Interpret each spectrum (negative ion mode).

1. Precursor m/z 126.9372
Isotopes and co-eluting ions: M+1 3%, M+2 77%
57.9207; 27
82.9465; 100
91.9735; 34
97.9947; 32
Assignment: Reads as inorganic or metal-containing ion. Estimated probability 0.65. RT 1463 s. Energy setting: 53.

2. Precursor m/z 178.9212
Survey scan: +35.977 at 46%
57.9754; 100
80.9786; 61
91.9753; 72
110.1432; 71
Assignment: Reads as inorganic or metal-containing ion. Estimated probability 0.65. RT 1503 s. Energy setting: 53.

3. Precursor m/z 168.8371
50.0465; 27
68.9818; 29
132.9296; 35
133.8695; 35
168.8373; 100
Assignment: Reads as inorganic or metal-containing ion. Estimated probability 0.65. RT 1460 s. Energy setting: 53.

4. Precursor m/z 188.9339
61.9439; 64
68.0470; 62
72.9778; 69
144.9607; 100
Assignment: Reads as inorganic or metal-containing ion. Estimated probability 0.65. The spectrum may be mixed. RT 1417 s. Energy setting: 53.

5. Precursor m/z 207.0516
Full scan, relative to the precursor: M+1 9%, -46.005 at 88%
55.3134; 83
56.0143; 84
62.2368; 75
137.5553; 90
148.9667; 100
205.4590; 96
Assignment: Tentative composition C8H7N4O3-. This ion alone may not settle the call. Much of the strong signal is not assigned to this ion. RT 1371 s. Energy setting: 53.

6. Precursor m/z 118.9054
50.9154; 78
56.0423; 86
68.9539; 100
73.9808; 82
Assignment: Reads as inorganic or metal-containing ion. Estimated probability 0.65. RT 1328 s. Energy setting: 53.

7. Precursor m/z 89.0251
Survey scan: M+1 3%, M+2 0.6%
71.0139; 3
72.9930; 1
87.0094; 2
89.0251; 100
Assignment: Likely formula C3H6O3 ([M-H]-, ion C3H5O3-). Estimated probability 0.84. RT 1552 s. Energy setting: 53.
Possible structures for C3H6O3 [M-H]- (probability): Lactic acid, CC(O)C(=O)O (17%) | 1,1-dihydroxypropan-2-one, CC(=O)C(O)O (8%) | Dihydroxyacetone, O=C(CO)CO (6%) | prop-2-ene-1,1,2-triol, C=C(O)C(O)O (5%) | 3,3-dihydroxypropanal, O=CCC(O)O (4%) | something else (60%)
Annotated peaks: 71.0139: C3H3O2- (loss of H2O) | 72.9930: C2HO3- (loss of CH4) | 89.0251: C3H5O3- (precursor)

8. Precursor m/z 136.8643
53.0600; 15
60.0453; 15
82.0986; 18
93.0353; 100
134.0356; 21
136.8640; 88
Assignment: No formula scored well. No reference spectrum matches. RT 1308 s. Energy setting: 53.

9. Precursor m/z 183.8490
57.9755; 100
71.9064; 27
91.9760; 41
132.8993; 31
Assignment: Reads as inorganic or metal-containing ion. Estimated probability 0.65. RT 1487 s. Energy setting: 53.

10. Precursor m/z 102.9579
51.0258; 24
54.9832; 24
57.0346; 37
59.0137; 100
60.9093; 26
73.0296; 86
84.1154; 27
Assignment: No formula scored well. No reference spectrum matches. The spectrum may be mixed. RT 1467 s. Energy setting: 53.

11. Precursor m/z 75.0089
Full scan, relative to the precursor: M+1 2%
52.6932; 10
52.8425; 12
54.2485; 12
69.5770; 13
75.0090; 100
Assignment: Ion formula C2H3O3-; adduct and structure open. A better scan would help confirm this. RT 1407 s. Energy setting: 53.

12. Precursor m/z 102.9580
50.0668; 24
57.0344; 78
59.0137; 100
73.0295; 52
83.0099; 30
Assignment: No formula scored well. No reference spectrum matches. The spectrum may be mixed. RT 1421 s. Energy setting: 53.

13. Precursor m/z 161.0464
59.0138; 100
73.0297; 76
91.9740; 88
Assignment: Tentative composition C6H9O5-. Estimated probability 0.60. The spectrum may be mixed. RT 1341 s. Energy setting: 53.
Annotated peaks: 59.0138: C2H3O2- | 73.0297: C3H5O2- (loss of C3H4O3)

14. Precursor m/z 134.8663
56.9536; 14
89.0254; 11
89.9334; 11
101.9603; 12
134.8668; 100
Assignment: Reads as inorganic or metal-containing ion. Estimated probability 0.65. RT 1536 s. Energy setting: 53.

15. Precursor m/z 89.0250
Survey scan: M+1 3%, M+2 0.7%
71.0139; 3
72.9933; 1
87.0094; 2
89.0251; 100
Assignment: Likely formula C3H6O3 ([M-H]-, ion C3H5O3-). Estimated probability 0.84. RT 1506 s. Energy setting: 53.
Possible structures for C3H6O3 [M-H]- (probability): Lactic acid, CC(O)C(=O)O (17%) | 1,1-dihydroxypropan-2-one, CC(=O)C(O)O (8%) | Dihydroxyacetone, O=C(CO)CO (6%) | prop-2-ene-1,1,2-triol, C=C(O)C(O)O (5%) | 3,3-dihydroxypropanal, O=CCC(O)O (4%) | something else (60%)
Annotated peaks: 71.0139: C3H3O2- (loss of H2O) | 72.9933: C2HO3- (loss of CH4) | 89.0251: C3H5O3- (precursor)

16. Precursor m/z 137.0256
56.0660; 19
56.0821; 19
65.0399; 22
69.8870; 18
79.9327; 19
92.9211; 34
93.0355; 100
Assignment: Neutral losses: CO2 to 93.0355. No formula scored well. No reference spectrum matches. The spectrum may be mixed. RT 1375 s. Energy setting: 53.

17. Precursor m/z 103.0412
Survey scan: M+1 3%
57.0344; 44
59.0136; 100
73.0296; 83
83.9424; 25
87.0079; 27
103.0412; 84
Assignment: No formula scored well. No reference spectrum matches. RT 1338 s. Energy setting: 53.

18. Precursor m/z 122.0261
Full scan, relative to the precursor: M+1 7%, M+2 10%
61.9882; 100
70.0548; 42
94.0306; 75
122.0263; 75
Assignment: Reads as inorganic or metal-containing ion. A better scan would help confirm this. Estimated probability 0.78. RT 1519 s. Energy setting: 53.

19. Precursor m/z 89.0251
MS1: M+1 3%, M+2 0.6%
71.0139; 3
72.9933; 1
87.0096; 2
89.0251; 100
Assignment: Likely formula C3H6O3 ([M-H]-, ion C3H5O3-). Estimated probability 0.84. RT 1413 s. Energy setting: 53.
Possible structures for C3H6O3 [M-H]- (probability): Lactic acid, CC(O)C(=O)O (17%) | 1,1-dihydroxypropan-2-one, CC(=O)C(O)O (8%) | Dihydroxyacetone, O=C(CO)CO (6%) | prop-2-ene-1,1,2-triol, C=C(O)C(O)O (5%) | 3,3-dihydroxypropanal, O=CCC(O)O (4%) | something else (60%)
Annotated peaks: 71.0139: C3H3O2- (loss of H2O) | 72.9933: C2HO3- (loss of CH4) | 89.0251: C3H5O3- (precursor)

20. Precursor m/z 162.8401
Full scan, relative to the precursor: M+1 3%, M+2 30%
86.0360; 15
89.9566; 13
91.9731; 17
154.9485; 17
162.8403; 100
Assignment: Reads as inorganic or metal-containing ion. Estimated probability 0.65. RT 1331 s. Energy setting: 53.

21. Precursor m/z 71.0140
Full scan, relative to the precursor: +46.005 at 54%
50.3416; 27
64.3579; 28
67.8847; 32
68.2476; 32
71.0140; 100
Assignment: Tentative composition C3H3O2-. This ion alone may not settle the call. Much of the strong signal is not assigned to this ion. RT 1368 s. Energy setting: 53.

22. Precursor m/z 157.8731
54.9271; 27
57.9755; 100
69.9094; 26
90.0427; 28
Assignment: Reads as inorganic or metal-containing ion. Estimated probability 0.65. RT 1352 s. Energy setting: 53.

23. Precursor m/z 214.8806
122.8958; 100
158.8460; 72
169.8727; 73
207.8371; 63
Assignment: Reads as inorganic or metal-containing ion. Estimated probability 0.65. RT 1536 s. Energy setting: 53.

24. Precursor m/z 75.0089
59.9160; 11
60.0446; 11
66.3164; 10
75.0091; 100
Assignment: Tentative composition C2H3O3-. RT 1361 s. Energy setting: 53.

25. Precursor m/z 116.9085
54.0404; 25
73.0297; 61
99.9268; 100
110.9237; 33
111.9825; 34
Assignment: Reads as inorganic or metal-containing ion. Estimated probability 0.65. The spectrum may be mixed. RT 1490 s. Energy setting: 53.

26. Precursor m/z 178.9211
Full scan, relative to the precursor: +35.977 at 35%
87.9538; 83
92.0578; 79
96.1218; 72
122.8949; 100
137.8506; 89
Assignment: Reads as inorganic or metal-containing ion. Estimated probability 0.65. RT 1433 s. Energy setting: 53.

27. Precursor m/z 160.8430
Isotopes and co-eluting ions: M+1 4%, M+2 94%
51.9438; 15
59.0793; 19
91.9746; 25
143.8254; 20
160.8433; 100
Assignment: Reads as inorganic or metal-containing ion. Estimated probability 0.65. RT 1446 s. Energy setting: 53.

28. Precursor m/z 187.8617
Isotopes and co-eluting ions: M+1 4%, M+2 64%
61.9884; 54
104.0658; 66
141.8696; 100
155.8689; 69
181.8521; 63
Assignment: Reads as inorganic or metal-containing ion. Estimated probability 0.65. RT 1427 s. Energy setting: 53.

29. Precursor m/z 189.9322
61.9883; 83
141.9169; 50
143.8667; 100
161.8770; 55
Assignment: Reads as inorganic or metal-containing ion. Estimated probability 0.80. The spectrum may be mixed. RT 1483 s. Energy setting: 53.

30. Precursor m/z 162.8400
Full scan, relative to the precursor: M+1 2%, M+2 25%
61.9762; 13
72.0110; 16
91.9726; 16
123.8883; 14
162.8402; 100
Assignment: Reads as inorganic or metal-containing ion. Estimated probability 0.65. RT 1470 s. Energy setting: 53.

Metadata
Sample origin: Rattus norvegicus
Acquired on: Thermo Q Exactive Orbitrap
Health: control (group housed)
Treatment: fluoxetine
Time: 3 weeks treatment
Dose: 15 mg/kg/day
Material: serum
Run details: group: Control
Dataset: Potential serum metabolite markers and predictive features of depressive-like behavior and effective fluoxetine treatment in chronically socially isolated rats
